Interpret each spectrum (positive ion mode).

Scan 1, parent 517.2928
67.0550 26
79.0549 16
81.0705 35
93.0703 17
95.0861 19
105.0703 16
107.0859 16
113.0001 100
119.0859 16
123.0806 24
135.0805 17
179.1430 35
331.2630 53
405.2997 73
Ion formula probably C26H46O8P+. Confidence 0.67. Collision energy 27.5.
Fragment ions: 67.0550 C5H7+; 79.0549 C6H7+; 81.0705 C6H9+; 93.0703 C7H9+; 95.0861 C7H11+; 105.0703 C8H9+; 107.0859 C8H11+; 113.0001 CH6O4P+; 119.0859 C9H11+; 123.0806 C8H11O+; 135.0805 C9H11O+; 179.1430 C12H19O+; 331.2630 C22H35O2+; 405.2997 C25H41O4+

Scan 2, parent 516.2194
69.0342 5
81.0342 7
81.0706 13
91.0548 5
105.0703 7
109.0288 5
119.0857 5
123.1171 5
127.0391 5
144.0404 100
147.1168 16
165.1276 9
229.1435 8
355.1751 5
Low-mass fragments fit 165.1276 C11H17O+, 147.1168 C11H15+, 127.0391 C6H7O3+, 123.1171 C9H15+, 119.0857 C9H11+, 109.0288 C6H5O2+, 105.0703 C8H9+, 91.0548 C7H7+. No confident formula. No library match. Collision energy 27.5.

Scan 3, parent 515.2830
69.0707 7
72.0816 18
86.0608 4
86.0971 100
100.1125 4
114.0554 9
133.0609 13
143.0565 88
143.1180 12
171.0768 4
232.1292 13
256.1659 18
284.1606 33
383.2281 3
Low-mass fragments fit 143.1180 C7H15N2O+, 114.0554 C5H8NO2+. No confident formula. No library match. Collision energy 27.5.

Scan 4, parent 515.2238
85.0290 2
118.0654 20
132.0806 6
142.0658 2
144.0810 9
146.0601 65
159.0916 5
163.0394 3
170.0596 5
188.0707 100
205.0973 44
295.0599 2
Low-mass fragments fit 159.0916 C10H11N2+, 144.0810 C10H10N+, 132.0806 C9H10N+, 118.0654 C8H8N+. No confident formula. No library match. Collision energy 27.5.

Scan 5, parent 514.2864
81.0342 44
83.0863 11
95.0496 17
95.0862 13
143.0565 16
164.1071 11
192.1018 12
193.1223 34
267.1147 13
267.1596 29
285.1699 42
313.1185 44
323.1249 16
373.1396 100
Likely formula C22H40O12 ([M+NH4]+, ion C22H44NO12+). Collision energy 27.5.

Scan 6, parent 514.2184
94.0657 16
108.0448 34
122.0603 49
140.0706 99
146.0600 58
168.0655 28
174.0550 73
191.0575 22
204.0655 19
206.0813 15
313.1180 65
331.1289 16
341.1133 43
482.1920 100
Ion formula probably C26H32N3O8+. Confidence 0.59. Collision energy 27.5.
Fragment ions: 94.0657 C6H8N+; 108.0448 C6H6NO+; 122.0603 C7H8NO+; 140.0706 C7H10NO2+; 146.0600 C9H8NO+; 168.0655 C8H10NO3+; 174.0550 C10H8NO2+; 191.0575 C10H9NO3+•; 204.0655 C11H10NO3+; 206.0813 C11H12NO3+; 313.1180 C17H17N2O4+; 331.1289 C17H19N2O5+; 341.1133 C18H17N2O5+; 482.1920 C25H28N3O7+ (CH4O lost)

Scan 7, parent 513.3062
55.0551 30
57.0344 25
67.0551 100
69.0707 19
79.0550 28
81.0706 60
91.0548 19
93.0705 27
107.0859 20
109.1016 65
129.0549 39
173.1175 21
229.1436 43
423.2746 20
Likely formula C27H44O9 ([M+H]+, ion C27H45O9+). Confidence 0.81. Collision energy 27.5.
Fragment ions: 55.0551 C4H7+; 57.0344 C3H5O+; 67.0551 C5H7+; 69.0707 C5H9+; 79.0550 C6H7+; 81.0706 C6H9+; 91.0548 C7H7+; 93.0705 C7H9+; 107.0859 C8H11+; 109.1016 C8H13+; 129.0549 C6H9O3+; 173.1175 C9H17O3+; 229.1436 C12H21O4+; 423.2746 C24H39O6+ (C3H6O3 lost)

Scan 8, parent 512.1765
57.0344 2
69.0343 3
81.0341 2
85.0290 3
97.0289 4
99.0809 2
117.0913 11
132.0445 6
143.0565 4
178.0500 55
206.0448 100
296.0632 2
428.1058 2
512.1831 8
Ion formula probably C23H30NO12+. Confidence 0.57. Collision energy 27.5.
Fragment ions: 117.0913 C6H13O2+; 132.0445 C8H6NO+; 178.0500 C9H8NO3+; 206.0448 C10H8NO4+

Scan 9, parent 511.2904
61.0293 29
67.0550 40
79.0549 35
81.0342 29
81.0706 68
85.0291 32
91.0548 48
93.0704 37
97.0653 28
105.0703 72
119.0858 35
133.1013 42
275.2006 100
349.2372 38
Ion formula probably C27H43O9+. Confidence 0.81. Collision energy 27.5.
Fragment ions: 61.0293 C2H5O2+; 67.0550 C5H7+; 79.0549 C6H7+; 81.0342 C5H5O+; 81.0706 C6H9+; 85.0291 C4H5O2+; 91.0548 C7H7+; 93.0704 C7H9+; 97.0653 C6H9O+; 105.0703 C8H9+; 119.0858 C9H11+; 133.1013 C10H13+; 275.2006 C18H27O2+; 349.2372 C21H33O4+

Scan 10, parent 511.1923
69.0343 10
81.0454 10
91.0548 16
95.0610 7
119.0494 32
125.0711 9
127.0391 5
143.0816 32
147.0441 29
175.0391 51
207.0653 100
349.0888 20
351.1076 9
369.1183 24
Ranked ion formulas (unconfirmed): C23H31N2O11+ (score 0.68, explains 83%). If C23H31N2O11+: assigned ions: 369.1183 C17H21O9+, 351.1076 C17H19O8+, 349.0888 C12H17N2O10+, 207.0653 C11H11O4+, 175.0391 C10H7O3+, 147.0441 C9H7O2+, 143.0816 C6H11N2O2+, 127.0391 C6H7O3+, 125.0711 C6H9N2O+, 119.0494 C8H7O+, 95.0610 C5H7N2+, 91.0548 C7H7+, 81.0454 C4H5N2+, 69.0343 C4H5O+. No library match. Collision energy 27.5.

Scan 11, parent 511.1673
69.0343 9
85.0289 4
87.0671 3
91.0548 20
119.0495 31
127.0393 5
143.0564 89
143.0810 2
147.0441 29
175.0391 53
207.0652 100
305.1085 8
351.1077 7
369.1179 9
Low-mass fragments fit 91.0548 C7H7+. Ranked ion formulas (unconfirmed): C21H27N4O11+ (score 0.16, explains 90%). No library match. Collision energy 27.5.

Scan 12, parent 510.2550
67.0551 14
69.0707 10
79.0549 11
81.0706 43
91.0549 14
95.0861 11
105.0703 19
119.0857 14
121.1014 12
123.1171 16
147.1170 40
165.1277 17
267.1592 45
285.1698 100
Low-mass fragments fit 165.1277 C11H17O+, 147.1170 C11H15+, 123.1171 C9H15+, 121.1014 C9H13+, 119.0857 C9H11+, 105.0703 C8H9+, 95.0861 C7H11+. No confident formula. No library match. Collision energy 27.5.

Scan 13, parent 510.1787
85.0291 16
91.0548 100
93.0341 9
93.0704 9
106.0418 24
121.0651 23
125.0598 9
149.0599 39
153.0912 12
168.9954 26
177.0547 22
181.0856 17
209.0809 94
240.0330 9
Ranked ion formulas (unconfirmed): C24H32NO9S+ (score 0.72, explains 89%). If C24H32NO9S+: assigned ions: 240.0330 C10H10NO4S+, 209.0809 C11H13O4+, 181.0856 C10H13O3+, 177.0547 C10H9O3+, 168.9954 C7H5O3S+, 153.0912 C9H13O2+, 149.0599 C9H9O2+, 125.0598 C7H9O2+, 121.0651 C8H9O+, 93.0704 C7H9+, 93.0341 C6H5O+, 91.0548 C7H7+, 85.0291 C4H5O2+. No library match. Collision energy 27.5.

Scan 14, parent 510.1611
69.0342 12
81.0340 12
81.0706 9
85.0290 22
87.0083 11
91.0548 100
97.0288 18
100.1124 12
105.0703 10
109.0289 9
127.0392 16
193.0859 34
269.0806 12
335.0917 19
Ion formula probably C23H28NO12+. Confidence 0.82. Collision energy 27.5.
Fragment ions: 69.0342 C4H5O+; 81.0340 C5H5O+; 81.0706 C6H9+; 85.0290 C4H5O2+; 87.0083 C3H3O3+; 91.0548 C7H7+; 97.0288 C5H5O2+; 105.0703 C8H9+; 109.0289 C6H5O2+; 127.0392 C6H7O3+; 193.0859 C11H13O3+; 269.0806 C16H13O4+; 335.0917 C20H15O5+

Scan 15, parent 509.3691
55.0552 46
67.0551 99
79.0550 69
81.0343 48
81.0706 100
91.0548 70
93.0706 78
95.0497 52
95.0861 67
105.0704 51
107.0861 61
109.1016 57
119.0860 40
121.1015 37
Low-mass fragments fit 121.1015 C9H13+, 119.0860 C9H11+, 109.1016 C8H13+, 107.0861 C8H11+, 105.0704 C8H9+, 95.0861 C7H11+, 95.0497 C6H7O+, 91.0548 C7H7+. No confident formula. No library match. Collision energy 27.5.

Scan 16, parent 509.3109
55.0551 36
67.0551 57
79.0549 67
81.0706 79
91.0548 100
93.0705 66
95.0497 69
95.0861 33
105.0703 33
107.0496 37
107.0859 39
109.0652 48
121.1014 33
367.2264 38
Ion formula probably C28H45O8+. Confidence 0.78. Collision energy 27.5.
Fragment ions: 55.0551 C4H7+; 67.0551 C5H7+; 79.0549 C6H7+; 81.0706 C6H9+; 91.0548 C7H7+; 93.0705 C7H9+; 95.0497 C6H7O+; 95.0861 C7H11+; 105.0703 C8H9+; 107.0496 C7H7O+; 107.0859 C8H11+; 109.0652 C7H9O+; 121.1014 C9H13+

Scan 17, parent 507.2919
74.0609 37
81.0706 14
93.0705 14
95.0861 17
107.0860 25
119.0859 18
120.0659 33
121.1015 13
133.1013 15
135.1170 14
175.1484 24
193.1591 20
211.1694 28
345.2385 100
Precursor loses C6H10O5 to 345.2385. Low-mass fragments fit 135.1170 C10H15+, 133.1013 C10H13+, 121.1015 C9H13+, 120.0659 C4H10NO3+, 119.0859 C9H11+, 107.0860 C8H11+, 95.0861 C7H11+. No confident formula. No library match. Collision energy 27.5.

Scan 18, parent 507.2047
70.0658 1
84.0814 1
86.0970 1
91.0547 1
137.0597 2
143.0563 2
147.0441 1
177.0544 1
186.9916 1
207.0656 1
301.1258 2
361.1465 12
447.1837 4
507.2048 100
Ion formula probably C20H36NaO13+. Confidence 0.58. Collision energy 27.5.
Fragment ions: 91.0547 C7H7+; 137.0597 C8H9O2+; 147.0441 C9H7O2+; 177.0544 C10H9O3+; 207.0656 C11H11O4+; 301.1258 C12H22NaO7+; 361.1465 C14H26NaO9+; 447.1837 C18H32NaO11+ (C2H4O2 lost); 507.2048 precursor

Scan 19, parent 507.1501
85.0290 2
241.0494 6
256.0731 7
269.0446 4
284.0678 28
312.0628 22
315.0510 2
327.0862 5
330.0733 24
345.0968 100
[M+H]+ of C24H26O12; a weak lead is COc1cc(OC)c2c(=O)c(OC)c(-c3ccc(O)c(OC4OC(CO)C(O)C(O)C4O)c3)oc2c1 or something close to it. Class: Flavonoids. Confidence 0.50. Collision energy 27.5.
Fragment ions: 241.0494 C14H9O4+; 284.0678 C16H12O5+•; 312.0628 C17H12O6+•; 327.0862 C18H15O6+; 330.0733 C17H14O7+•; 345.0968 C18H17O7+

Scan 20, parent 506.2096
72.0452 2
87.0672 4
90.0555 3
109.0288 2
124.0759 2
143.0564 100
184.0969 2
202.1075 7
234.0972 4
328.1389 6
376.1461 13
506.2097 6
No confident formula. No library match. Collision energy 27.5.

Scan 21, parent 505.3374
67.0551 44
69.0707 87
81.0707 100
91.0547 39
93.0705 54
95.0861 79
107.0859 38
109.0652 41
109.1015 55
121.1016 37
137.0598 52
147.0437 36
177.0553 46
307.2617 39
Low-mass fragments fit 137.0598 C8H9O2+, 121.1016 C9H13+, 109.1015 C8H13+, 109.0652 C7H9O+, 107.0859 C8H11+, 95.0861 C7H11+, 93.0705 C7H9+, 91.0547 C7H7+. No confident formula. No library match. Collision energy 27.5.

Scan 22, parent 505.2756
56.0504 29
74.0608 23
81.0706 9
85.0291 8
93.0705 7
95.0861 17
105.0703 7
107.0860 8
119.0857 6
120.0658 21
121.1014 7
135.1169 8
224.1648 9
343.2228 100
Precursor loses C6H10O5 to 343.2228. Low-mass fragments fit 135.1169 C10H15+, 121.1014 C9H13+, 120.0658 C4H10NO3+, 119.0857 C9H11+, 107.0860 C8H11+, 105.0703 C8H9+, 95.0861 C7H11+, 93.0705 C7H9+. Ranked ion formulas (unconfirmed): C23H41N2O10+ (score 0.25, explains 70%). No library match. Collision energy 27.5.

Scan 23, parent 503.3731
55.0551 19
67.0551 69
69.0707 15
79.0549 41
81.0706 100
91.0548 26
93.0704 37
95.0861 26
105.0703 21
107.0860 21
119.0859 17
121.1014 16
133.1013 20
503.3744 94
Ion formula probably C31H51O5+. Confidence 0.77. Collision energy 27.5.
Fragment ions: 55.0551 C4H7+; 67.0551 C5H7+; 69.0707 C5H9+; 79.0549 C6H7+; 81.0706 C6H9+; 91.0548 C7H7+; 93.0704 C7H9+; 95.0861 C7H11+; 105.0703 C8H9+; 107.0860 C8H11+; 119.0859 C9H11+; 121.1014 C9H13+; 133.1013 C10H13+; 503.3744 precursor

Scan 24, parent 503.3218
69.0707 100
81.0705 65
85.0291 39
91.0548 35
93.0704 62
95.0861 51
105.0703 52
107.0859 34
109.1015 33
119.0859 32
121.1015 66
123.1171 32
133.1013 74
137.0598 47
Low-mass fragments fit 137.0598 C8H9O2+, 133.1013 C10H13+, 123.1171 C9H15+, 121.1015 C9H13+, 119.0859 C9H11+, 109.1015 C8H13+, 107.0859 C8H11+, 105.0703 C8H9+, 95.0861 C7H11+, 93.0704 C7H9+, 91.0548 C7H7+. No confident formula. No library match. Collision energy 27.5.

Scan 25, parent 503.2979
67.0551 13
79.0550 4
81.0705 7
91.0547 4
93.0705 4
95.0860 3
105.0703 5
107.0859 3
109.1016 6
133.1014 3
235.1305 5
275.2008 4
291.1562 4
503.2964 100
Likely formula C27H44O7 ([M+Na]+, ion C27H44NaO7+). Confidence 0.86. Collision energy 27.5.
Fragment ions: 67.0551 C5H7+; 79.0550 C6H7+; 81.0705 C6H9+; 91.0547 C7H7+; 93.0705 C7H9+; 95.0860 C7H11+; 105.0703 C8H9+; 107.0859 C8H11+; 109.1016 C8H13+; 133.1014 C10H13+; 235.1305 C12H20NaO3+; 275.2008 C18H27O2+; 291.1562 C15H24NaO4+; 503.2964 precursor

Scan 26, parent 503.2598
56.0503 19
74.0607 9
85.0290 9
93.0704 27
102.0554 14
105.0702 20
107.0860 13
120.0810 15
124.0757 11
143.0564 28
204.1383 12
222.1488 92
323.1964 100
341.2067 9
Likely formula C23H38N2O10 ([M+H]+, ion C23H39N2O10+). Confidence 0.78. Collision energy 27.5.
Fragment ions: 56.0503 C3H6N+; 74.0607 C3H8NO+; 85.0290 C4H5O2+; 93.0704 C7H9+; 102.0554 C4H8NO2+; 105.0702 C8H9+; 107.0860 C8H11+; 120.0810 C8H10N+; 124.0757 C7H10NO+; 204.1383 C13H18NO+; 222.1488 C13H20NO2+; 323.1964 C17H27N2O4+; 341.2067 C17H29N2O5+

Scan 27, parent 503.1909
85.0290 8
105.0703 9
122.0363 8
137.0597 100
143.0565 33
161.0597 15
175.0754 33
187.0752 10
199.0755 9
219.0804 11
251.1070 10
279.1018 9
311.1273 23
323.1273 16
[M+H-H2O]+ of C26H32O11; a weak lead is Dehydrodiconiferyl alcohol 4-O-beta-D-glucopyranoside, COc1cc(C2Oc3c(OC)cc(C=CCO)cc3C2CO)ccc1OC1OC(CO)C(O)C(O)C1O or something close to it. Class: 2-arylbenzofuran flavonoids. Confidence 0.65. Collision energy 27.5.
Chance of each structure for C26H32O11 [M+H-H2O]+: 0.65 Dehydrodiconiferyl alcohol 4-O-beta-D-glucopyranoside, COc1cc(C2Oc3c(OC)cc(C=CCO)cc3C2CO)ccc1OC1OC(CO)C(O)C(O)C1O; 0.04 COc1cc(C2Oc3c(OC)cc(C=CCOC4OC(CO)C(O)C(O)C4O)cc3C2CO)ccc1O; 0.04 COc1cc(C2Oc3c(OC)cc(C=CCO)cc3C2COC2OC(CO)C(O)C(O)C2O)ccc1O; 0.27 something else
Fragment ions: 85.0290 C4H5O2+; 105.0703 C8H9+; 137.0597 C8H9O2+; 161.0597 C10H9O2+; 175.0754 C11H11O2+; 187.0752 C12H11O2+; 199.0755 C13H11O2+; 219.0804 C16H11O+; 251.1070 C17H15O2+; 279.1018 C18H15O3+; 311.1273 C19H19O4+; 323.1273 C20H19O4+

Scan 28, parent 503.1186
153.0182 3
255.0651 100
Ion formula probably C24H23O12+. Confidence 0.81. Collision energy 27.5.
Chance of each structure for C24H22O12 [M+H]+: 0.13 O=C(O)CC(=O)OCC1OC(Oc2cc(O)c3c(=O)c(-c4ccccc4)coc3c2)C(O)C(O)C1O; 0.05 Malonyldaidzin, O=C(O)CC(=O)OCC1OC(Oc2ccc3c(=O)c(-c4ccc(O)cc4)coc3c2)C(O)C(O)C1O; 0.05 O=C(O)CC(=O)OC1C(Oc2ccc3c(=O)c(-c4ccc(O)cc4)coc3c2)OC(CO)C(O)C1O; 0.03 O=C(O)CC(=O)Oc1ccc(-c2coc3cc(OC4OC(CO)C(O)C(O)C4O)ccc3c2=O)cc1; 0.74 something else
Fragment ions: 255.0651 C15H11O4+

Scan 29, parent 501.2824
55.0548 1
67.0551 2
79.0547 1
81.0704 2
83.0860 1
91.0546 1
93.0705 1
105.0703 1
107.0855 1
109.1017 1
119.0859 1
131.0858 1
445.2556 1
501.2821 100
Ion formula probably C27H42NaO7+. Confidence 0.51. Collision energy 27.5.
Fragment ions: 55.0548 C4H7+; 67.0551 C5H7+; 79.0547 C6H7+; 81.0704 C6H9+; 83.0860 C6H11+; 91.0546 C7H7+; 93.0705 C7H9+; 105.0703 C8H9+; 107.0855 C8H11+; 109.1017 C8H13+; 119.0859 C9H11+; 131.0858 C10H11+; 445.2556 C24H38NaO6+ (C3H4O lost); 501.2821 precursor

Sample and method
Study organism: Wisteria sinensis
Instrument: Q Exactive
Project: Reference metabolome of Wisteria sinensis, several tissues, redundant spectra removed
